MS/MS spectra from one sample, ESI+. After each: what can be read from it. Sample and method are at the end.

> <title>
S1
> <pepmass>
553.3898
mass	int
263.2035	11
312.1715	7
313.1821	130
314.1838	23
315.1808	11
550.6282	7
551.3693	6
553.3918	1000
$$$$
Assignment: C30H58NaO5S+; most likely C30H58O5S as [M+Na]+. No structure assigned. (p = 0.71). Elutes at 688 s.
Peak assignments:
- 263.2035 C14H31O2S+
- 553.3918 precursor
Possible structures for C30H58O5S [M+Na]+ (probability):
- Didodecyl 3,3'-sulphinylbispropionate, CCCCCCCCCCCCOC(=O)CC[S+]([O-])CCC(=O)OCCCCCCCCCCCC: 0.37
- something else: 0.63

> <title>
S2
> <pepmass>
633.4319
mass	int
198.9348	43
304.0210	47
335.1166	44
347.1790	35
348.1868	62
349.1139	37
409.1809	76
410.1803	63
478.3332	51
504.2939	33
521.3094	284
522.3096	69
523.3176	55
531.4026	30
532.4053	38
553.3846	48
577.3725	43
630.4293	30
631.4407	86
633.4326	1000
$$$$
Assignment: Ion formula probably C35H62NaO8+. A better scan would help confirm this. Elutes at 689 s.

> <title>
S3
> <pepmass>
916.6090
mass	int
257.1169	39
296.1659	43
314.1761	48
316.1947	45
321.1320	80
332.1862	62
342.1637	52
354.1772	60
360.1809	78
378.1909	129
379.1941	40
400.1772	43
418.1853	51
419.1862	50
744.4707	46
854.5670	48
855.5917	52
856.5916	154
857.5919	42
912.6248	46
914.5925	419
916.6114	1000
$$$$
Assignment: Neutral losses: C2H4O2 to 856.5916. Elutes at 690 s.

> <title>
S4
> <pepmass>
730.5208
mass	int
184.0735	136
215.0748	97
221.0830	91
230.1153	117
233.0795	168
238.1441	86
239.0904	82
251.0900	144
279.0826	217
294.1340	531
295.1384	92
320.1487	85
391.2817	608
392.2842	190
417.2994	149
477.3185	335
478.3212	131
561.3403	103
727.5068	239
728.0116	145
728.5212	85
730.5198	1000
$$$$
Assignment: Candidate ion formulas, none certain: C41H73NNaO8+, score 0.08. Elutes at 694 s.

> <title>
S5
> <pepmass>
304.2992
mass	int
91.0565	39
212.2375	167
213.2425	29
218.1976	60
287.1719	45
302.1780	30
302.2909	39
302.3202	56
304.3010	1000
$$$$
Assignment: Ion formula C21H38N+; adduct and structure open. Elutes at 696 s.

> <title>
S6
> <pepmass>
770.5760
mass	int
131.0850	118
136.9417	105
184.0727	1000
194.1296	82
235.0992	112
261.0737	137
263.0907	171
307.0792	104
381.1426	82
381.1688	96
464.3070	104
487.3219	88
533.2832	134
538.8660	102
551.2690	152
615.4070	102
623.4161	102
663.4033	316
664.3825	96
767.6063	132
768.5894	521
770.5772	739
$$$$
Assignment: Ion formula probably C43H81NO8P+. A better scan would help confirm this. (p = 0.73). Elutes at 698 s.
Peak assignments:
- 131.0850 C10H11+
- 184.0727 C5H15NO4P+
- 261.0737 C7H18O8P+
- 487.3219 C26H48O6P+
- 615.4070 C33H60O8P+
- 770.5772 precursor

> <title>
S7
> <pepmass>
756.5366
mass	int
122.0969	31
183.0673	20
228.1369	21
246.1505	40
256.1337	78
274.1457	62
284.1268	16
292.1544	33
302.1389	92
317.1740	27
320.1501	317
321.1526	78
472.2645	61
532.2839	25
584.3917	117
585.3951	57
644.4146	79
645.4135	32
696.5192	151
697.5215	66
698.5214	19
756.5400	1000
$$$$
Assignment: Neutral losses: C2H4O2 to 696.5192. Small ions: 122.0969 C8H12N+. Elutes at 707 s.

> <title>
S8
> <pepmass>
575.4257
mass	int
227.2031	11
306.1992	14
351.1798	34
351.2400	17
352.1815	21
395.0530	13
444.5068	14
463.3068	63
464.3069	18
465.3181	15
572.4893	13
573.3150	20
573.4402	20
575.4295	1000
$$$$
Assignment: Ion formula probably C33H60NaO6+. A better scan would help confirm this. Elutes at 717 s.

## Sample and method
Source: Tunicata
Mass spectrometer: Bruker Maxis qTOF
Preparation in this study: Tunicate extracts analysed on a Bruker Maxis qTOF mass spectrometer.
Method: Bruker Maxis qTOF
Setting: South Africa marine collection
Material: tunicate extract
Dataset: South African Tunicate Collection
